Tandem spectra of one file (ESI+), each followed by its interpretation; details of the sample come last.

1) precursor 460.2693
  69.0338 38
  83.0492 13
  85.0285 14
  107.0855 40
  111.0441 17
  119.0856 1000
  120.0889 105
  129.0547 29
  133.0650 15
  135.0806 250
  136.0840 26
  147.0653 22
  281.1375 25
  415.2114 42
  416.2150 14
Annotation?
Low-mass fragments fit 119.0856 C9H11+. Formula: undetermined. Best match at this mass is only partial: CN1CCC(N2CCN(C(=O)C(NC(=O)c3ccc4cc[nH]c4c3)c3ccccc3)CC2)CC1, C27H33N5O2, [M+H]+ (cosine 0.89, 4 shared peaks). Retention time: 4.9 min.

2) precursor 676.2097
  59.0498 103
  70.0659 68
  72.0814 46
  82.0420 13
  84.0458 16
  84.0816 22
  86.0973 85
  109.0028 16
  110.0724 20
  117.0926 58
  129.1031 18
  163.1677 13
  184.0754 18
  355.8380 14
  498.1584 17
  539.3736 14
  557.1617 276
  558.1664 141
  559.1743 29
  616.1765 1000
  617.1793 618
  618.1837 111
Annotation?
Low-mass fragments fit 86.0973 C5H12N+, 70.0659 C4H8N+, 59.0498 C3H7O+. Formula: undetermined. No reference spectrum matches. Retention time: 4.8 min.

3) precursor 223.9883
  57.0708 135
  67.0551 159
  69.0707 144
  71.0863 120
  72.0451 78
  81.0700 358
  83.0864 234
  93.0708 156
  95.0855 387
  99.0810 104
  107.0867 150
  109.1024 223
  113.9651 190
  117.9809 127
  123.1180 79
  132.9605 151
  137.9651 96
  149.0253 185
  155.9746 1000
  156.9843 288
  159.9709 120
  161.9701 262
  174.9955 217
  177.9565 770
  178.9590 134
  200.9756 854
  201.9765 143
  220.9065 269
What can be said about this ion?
Reads as inorganic or metal-containing ion. Estimated probability 0.80. Retention time: 4.9 min.

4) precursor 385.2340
  60.0812 109
  81.0700 19
  83.0855 18
  84.0809 24
  85.0285 1000 "C4H5O2+"
  86.0318 69
  95.0855 29
  109.1016 17
  121.1013 15
  123.1167 18
  135.1171 20
  144.1021 27
  184.0737 39
  325.2368 39
  326.2395 16
  385.2350 608 "C22H34NaO4+ precursor"
What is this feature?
Ion formula probably C22H34NaO4+. This ion alone may not settle the call. Estimated probability 0.89. Retention time: 5.0 min.

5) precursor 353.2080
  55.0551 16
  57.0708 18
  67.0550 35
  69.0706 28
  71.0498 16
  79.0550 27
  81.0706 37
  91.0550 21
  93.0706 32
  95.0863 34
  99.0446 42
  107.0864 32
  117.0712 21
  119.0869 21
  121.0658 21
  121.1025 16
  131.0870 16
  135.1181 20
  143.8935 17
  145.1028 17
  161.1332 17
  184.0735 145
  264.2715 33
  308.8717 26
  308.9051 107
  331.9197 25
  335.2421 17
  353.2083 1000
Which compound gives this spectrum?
Low-mass fragments fit 161.1332 C12H17+, 121.0658 C8H9O+, 107.0864 C8H11+, 99.0446 C5H7O2+, 95.0863 C7H11+, 93.0706 C7H9+, 91.0550 C7H7+, 81.0706 C6H9+, 79.0550 C6H7+, 71.0498 C4H7O+, 69.0706 C5H9+, 67.0550 C5H7+, 57.0708 C4H9+, 55.0551 C4H7+. Formula: undetermined. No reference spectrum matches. Retention time: 4.9 min.

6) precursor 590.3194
  60.0816 10
  67.0548 19
  71.0737 12
  79.0549 14
  81.0705 15
  86.0965 163 "C5H12N+"
  91.0551 16
  93.0707 18
  104.1070 1000 "C5H14NO+"
  105.0708 11
  105.1104 53
  119.0865 11
  146.9819 180 "C2H5NaO4P+"
  176.9945 15
  184.0763 16
  208.0012 13
  385.2812 13
  407.2632 15
  487.2219 18
  505.2423 16
  531.2487 359 "C27H41NaO7P+ loss of C3H9N"
  532.2522 122
  533.2564 25
  590.3203 65 "C30H50NNaO7P+ precursor"
What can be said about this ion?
A weak lead: LPC 22:6, C30H50NO7P, [M+Na]+. Estimated probability 0.70. Retention time: 5.1 min.

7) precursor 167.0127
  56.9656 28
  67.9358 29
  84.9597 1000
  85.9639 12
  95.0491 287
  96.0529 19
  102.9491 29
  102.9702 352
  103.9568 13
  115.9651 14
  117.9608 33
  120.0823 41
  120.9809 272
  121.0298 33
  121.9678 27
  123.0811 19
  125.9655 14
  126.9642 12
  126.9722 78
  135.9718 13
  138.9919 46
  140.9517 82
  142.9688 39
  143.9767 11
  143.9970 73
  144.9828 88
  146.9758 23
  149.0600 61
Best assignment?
Reads as inorganic or metal-containing ion. Estimated probability 0.80. Retention time: 4.9 min.

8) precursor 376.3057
  57.0703 73 "C4H9+"
  59.0495 45 "C3H7O+"
  67.0547 28
  69.0702 101 "C5H9+"
  81.0699 33
  83.0855 167 "C6H11+"
  89.0597 275
  93.0699 115 "C7H9+"
  95.0855 306 "C7H11+"
  97.0648 76 "C6H9O+"
  97.1013 30
  107.0702 38
  107.0855 260 "C8H11+"
  109.1012 216 "C8H13+"
  119.0871 42
  121.1012 240 "C9H13+"
  123.1170 39
  125.0962 51 "C8H13O+"
  133.0860 124
  135.1169 1000 "C10H15+"
  136.1203 122
  149.1326 120 "C11H17+"
  151.0965 487 "C6H15O4+"
  152.1020 35
  153.1273 191 "C10H17O+"
  191.1795 365 "C14H23+"
  192.1861 57
  209.1898 85
Which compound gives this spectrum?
Likely formula C20H38O5 ([M+NH4]+, ion C20H42NO5+). Estimated probability 0.89. Retention time: 4.9 min.

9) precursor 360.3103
  57.0707 56 "C4H9+"
  59.0499 28
  67.0549 22
  69.0707 86 "C5H9+"
  81.0705 31
  83.0856 174 "C6H11+"
  85.0284 212 "C4H5O2+"
  86.0326 81
  93.0698 121 "C7H9+"
  95.0856 313 "C7H11+"
  97.0656 74 "C6H9O+"
  107.0855 239 "C8H11+"
  109.1012 244 "C8H13+"
  119.0867 26
  121.1014 249 "C9H13+"
  123.1180 55
  125.0972 56 "C8H13O+"
  135.1170 1000 "C10H15+"
  136.1206 107
  149.1342 89
  151.1499 26
  153.1275 256 "C10H17O+"
  154.1329 27
  191.1796 607 "C14H23+"
  192.1830 139
  209.1937 76
  268.8952 67
  360.3083 122 "C20H42NO4+ precursor"
What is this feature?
Ion formula probably C20H42NO4+. Estimated probability 0.58. Retention time: 4.8 min.
Possible structures for C20H38O4 [M+NH4]+ (probability): 3-hexanoyloxytetradecanoic acid, CCCCCCCCCCCC(CC(=O)O)OC(=O)CCCCC (0.06); 8-hexanoyloxytetradecanoic acid, CCCCCCC(CCCCCCC(=O)O)OC(=O)CCCCC (0.04); not listed (0.90)

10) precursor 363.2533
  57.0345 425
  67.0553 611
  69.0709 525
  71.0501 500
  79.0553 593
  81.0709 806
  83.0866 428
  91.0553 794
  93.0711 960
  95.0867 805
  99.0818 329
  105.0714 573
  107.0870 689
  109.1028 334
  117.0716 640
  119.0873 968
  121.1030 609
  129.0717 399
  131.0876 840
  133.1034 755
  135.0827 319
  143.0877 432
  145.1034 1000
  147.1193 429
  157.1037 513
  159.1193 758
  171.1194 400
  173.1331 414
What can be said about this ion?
Ion formula C22H35O4+; adduct and structure open. This scan alone may not settle the call. Much of the strong signal is not assigned to this ion. Retention time: 5.0 min.

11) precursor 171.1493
  55.0529 12
  55.0551 92 "C4H7+"
  69.0707 28
  72.0446 631 "C3H6NO+ loss of C6H13N"
  73.0484 20
  83.0856 177 "C6H11+ loss of C3H8N2O"
  88.9533 30
  89.0709 992 "C3H9N2O+ loss of C6H10"
  89.9406 17
  90.9041 24
  93.9874 14
  95.0863 21
  97.0654 13
  99.0044 65
  100.1129 23
  111.0448 16
  120.0678 13
  122.0194 338
  124.9750 19
  125.9629 22
  130.9676 32
  131.9316 21
  132.0054 53
  148.9774 107
  149.9424 75
  150.0142 519
  155.9764 19
  171.1491 1000 "C9H19N2O+ precursor"
Identity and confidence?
Tentatively 3-Cyclohexyl-1,1-dimethylurea, CN(C)C(=O)NC1CCCCC1 (C9H18N2O, [M+H]+). Estimated probability 0.61. Retention time: 4.9 min.
Possible structures for C9H18N2O [M+H]+ (probability): 3-Cyclohexyl-1,1-dimethylurea, CN(C)C(=O)NC1CCCCC1 (0.61); not listed (0.39)

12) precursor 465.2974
  55.0547 35
  57.0341 29
  57.0703 39
  67.0546 50 "C5H7+"
  69.0702 88 "C5H9+"
  81.0700 75 "C6H9+"
  83.0856 90 "C6H11+"
  85.0285 45 "C4H5O2+"
  86.0965 30
  93.0698 35
  95.0855 107 "C7H11+"
  97.1012 77 "C7H13+"
  98.9841 216 "H4O4P+"
  104.1069 60
  107.0857 29
  109.1012 44 "C8H13+"
  121.1014 59 "C9H13+"
  127.0156 138 "C2H8O4P+"
  135.1171 35
  155.0104 467 "C3H8O5P+"
  183.0419 1000 "C5H12O5P+"
  184.0457 61
  184.0735 30
  201.0524 64 "C5H14O6P+"
  325.2734 112 "C20H37O3+"
  339.2892 502 "C21H39O3+"
  340.2928 159
  447.3555 28
Which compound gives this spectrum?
Tentatively CCCCCCCCC=CCCCCCCCC(=O)OCC(O)COP(=O)(O)OCC or a related isomer (C23H45O7P, [M+H]+). Likely class: Glycerophospholipids. Estimated probability 0.52. Retention time: 5.1 min.
Possible structures for C23H45O7P [M+H]+ (probability): CCCCCCCCC=CCCCCCCCC(=O)OCC(O)COP(=O)(O)OCC (0.46); CCCCCCCCC=CCCCCCCCC(=O)OCC(O)COP(=O)(OC)OC (0.10); not listed (0.44)

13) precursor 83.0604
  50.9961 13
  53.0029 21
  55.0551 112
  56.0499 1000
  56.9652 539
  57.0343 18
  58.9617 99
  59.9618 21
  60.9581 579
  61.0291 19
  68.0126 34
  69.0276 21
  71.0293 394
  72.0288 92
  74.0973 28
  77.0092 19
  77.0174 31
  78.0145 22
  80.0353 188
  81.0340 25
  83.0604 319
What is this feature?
Ion formula C4H7N2+; adduct and structure open. This scan alone may not settle the call. Much of the strong signal is not assigned to this ion. Retention time: 4.8 min.

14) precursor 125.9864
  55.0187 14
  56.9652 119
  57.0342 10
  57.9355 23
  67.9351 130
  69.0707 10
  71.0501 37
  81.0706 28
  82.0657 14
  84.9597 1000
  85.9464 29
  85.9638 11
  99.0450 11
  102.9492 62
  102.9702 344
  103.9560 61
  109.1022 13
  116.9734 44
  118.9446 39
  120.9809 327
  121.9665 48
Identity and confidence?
Reads as calcium adduct ion (CaC3H4NO2+). Estimated probability 0.65. Retention time: 5.0 min.

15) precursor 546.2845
  60.0448 71 "C2H6NO+"
  67.0545 86 "C5H7+"
  79.0543 67 "C6H7+"
  81.0700 93 "C6H9+"
  86.0964 140 "C5H12N+"
  88.0393 501 "C3H6NO2+"
  91.0541 89 "C7H7+"
  93.0698 85 "C7H9+"
  95.0854 90 "C7H11+"
  98.9841 147 "H4O4P+"
  104.1069 354 "C5H14NO+"
  105.0699 70 "C8H9+"
  105.1103 81
  106.0499 291 "C3H8NO3+"
  107.0855 57 "C8H11+"
  119.0856 106 "C9H11+"
  121.1012 55 "C9H13+"
  124.9999 62 "C2H6O4P+"
  131.0856 52 "C10H11+"
  133.1012 76 "C10H13+"
  155.0103 55 "C3H8O5P+"
  173.0210 91 "C3H10O6P+"
  184.0734 1000 "C5H15NO4P+"
  185.0769 126
  203.1794 70 "C15H23+"
  269.2257 64 "C20H29+"
  287.2360 72 "C20H31O+"
  361.2734 173 "C23H37O3+"
Which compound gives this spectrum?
A weak lead: LPS 20:4, C26H44NO9P, [M+H]+. Estimated probability 0.63. Retention time: 5.1 min.

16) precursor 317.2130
  57.0707 286 "C4H9+"
  67.0550 286 "C5H7+"
  69.0707 338 "C5H9+"
  71.0858 540 "C5H11+"
  79.0550 224 "C6H7+"
  81.0706 306 "C6H9+"
  91.0551 296 "C7H7+"
  93.0707 259 "C7H9+"
  95.0865 333 "C7H11+"
  99.0815 364 "C6H11O+"
  105.0707 271 "C8H9+"
  109.1013 1000 "C8H13+"
  117.0714 307
  131.0872 253
  133.1028 237
  145.1029 281
  157.1030 278
  183.1189 225
  185.0961 839 "C13H13O+"
  186.1022 277
  189.1668 271
  203.1067 480 "C13H15O2+"
  215.1461 342
  281.1933 360
  299.2004 772 "C20H27O2+ loss of H2O"
  300.2074 242 "C20H28O2+•"
  301.2198 267
  317.2108 699 "C20H29O3+ precursor"
Annotation?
Likely formula C20H28O3 ([M+H]+, ion C20H29O3+). Estimated probability 0.76. Retention time: 4.8 min.

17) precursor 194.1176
  58.0656 190 "C3H8N+"
  81.0705 39 "C6H9+"
  93.0707 54 "C7H9+"
  95.0492 93 "C6H7O+ loss of C5H9NO"
  95.0865 53 "C7H11+ loss of C4H5NO2"
  102.9489 17
  107.0498 26
  107.0866 23
  109.1024 66
  109.9598 53
  113.9650 60
  119.9523 26
  125.9657 27
  126.9737 45
  131.9525 20
  131.9759 69
  135.0442 657 "C8H7O2+ loss of C3H9N"
  135.1181 37
  136.0494 50
  140.9528 40
  143.9765 22
  149.0619 25
  149.1343 23
  149.9616 125
  167.0703 132
  167.9747 58
  172.9797 71
  194.1178 1000 "C11H16NO2+ precursor"
Annotation?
Likely formula C11H15NO2 ([M+H]+, ion C11H16NO2+). Estimated probability 0.83. Retention time: 4.9 min.

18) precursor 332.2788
  55.0547 32
  57.0703 85 "C4H9+"
  59.0495 68 "C3H7O+"
  69.0701 102 "C5H9+"
  81.0700 40
  83.0856 185 "C6H11+"
  93.0698 126 "C7H9+"
  95.0855 432 "C7H11+"
  96.0887 39
  97.0648 112 "C6H9O+"
  107.0704 51 "C4H11O3+"
  107.0855 278 "C8H11+"
  109.1012 295 "C8H13+"
  110.1046 33
  111.0804 38
  119.0856 39
  121.1012 239 "C9H13+"
  123.1168 35
  125.0962 63 "C8H13O+"
  135.1169 1000 "C10H15+"
  136.1202 125
  149.1325 115 "C11H17+"
  151.1481 36
  153.1274 269 "C10H17O+"
  154.1308 35
  191.1795 406
  192.1830 74
  209.1901 76
Which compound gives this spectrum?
Likely formula C18H34O4 ([M+NH4]+, ion C18H38NO4+). Estimated probability 0.88. Retention time: 4.8 min.
Possible structures for C18H34O4 [M+NH4]+ (probability): CC(C)CC(C)(C#CC(C)(CC(C)C)OCCO)OCCO (0.29); not listed (0.71)

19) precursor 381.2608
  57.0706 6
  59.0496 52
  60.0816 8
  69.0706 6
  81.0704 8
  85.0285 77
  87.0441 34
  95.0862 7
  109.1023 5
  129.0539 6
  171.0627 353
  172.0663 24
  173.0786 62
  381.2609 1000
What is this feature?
Ion formula probably C22H37O5+. This scan alone may not settle the call. Retention time: 4.9 min.

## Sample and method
Organism or sample type: Mus musculus
MS platform: Q-Exactive
Preparation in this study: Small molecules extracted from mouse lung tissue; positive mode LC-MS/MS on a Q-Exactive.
Material: lung tissue
Method: positive mode LC-MS/MS, Q-Exactive
Medium: high-fat diet
Genotype: LDLR knockout
Study: Mouse Lung Tissue Extract
Tags: Mouse, Lung
MassIVE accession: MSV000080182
